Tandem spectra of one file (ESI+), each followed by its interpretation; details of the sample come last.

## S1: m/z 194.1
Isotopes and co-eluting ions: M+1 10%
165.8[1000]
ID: Tentative composition C10H12NO3+. This spectrum alone may not be enough to confirm it. tR 495 s. Collision energy 35.

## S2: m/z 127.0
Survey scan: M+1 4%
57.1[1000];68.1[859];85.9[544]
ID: Tentative composition C6H7O3+. This spectrum alone may not be enough to confirm it. tR 673 s. Collision energy 35.

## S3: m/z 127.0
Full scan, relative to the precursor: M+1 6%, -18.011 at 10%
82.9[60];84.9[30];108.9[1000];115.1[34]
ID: Tentative composition C6H7O3+. This spectrum alone may not be enough to confirm it. tR 736 s. Collision energy 35.

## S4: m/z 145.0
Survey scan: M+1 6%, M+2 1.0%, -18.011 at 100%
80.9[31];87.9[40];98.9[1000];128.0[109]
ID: Tentative composition C6H9O4+. This spectrum alone may not be enough to confirm it. tR 924 s. Collision energy 35.

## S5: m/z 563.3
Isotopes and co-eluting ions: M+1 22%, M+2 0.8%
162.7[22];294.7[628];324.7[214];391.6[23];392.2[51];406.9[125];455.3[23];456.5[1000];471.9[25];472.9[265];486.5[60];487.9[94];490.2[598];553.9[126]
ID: Likely multiply charged ion. This ion alone may not settle the call. tR 1351 s. Collision energy 35.

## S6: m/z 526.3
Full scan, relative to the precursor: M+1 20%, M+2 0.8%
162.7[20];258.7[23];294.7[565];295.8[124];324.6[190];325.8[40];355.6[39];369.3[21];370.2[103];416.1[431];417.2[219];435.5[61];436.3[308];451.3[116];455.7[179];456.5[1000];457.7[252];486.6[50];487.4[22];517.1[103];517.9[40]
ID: Likely multiply charged ion. This ion alone may not settle the call. tR 1372 s. Collision energy 35.

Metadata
Study organism: Solanum lycopersicum
Acquired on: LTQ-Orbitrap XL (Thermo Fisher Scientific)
Run details: cultivar: Micro-Tom; ecotype: Micro-Tom; dev stage: stage 2 fruit
Dataset: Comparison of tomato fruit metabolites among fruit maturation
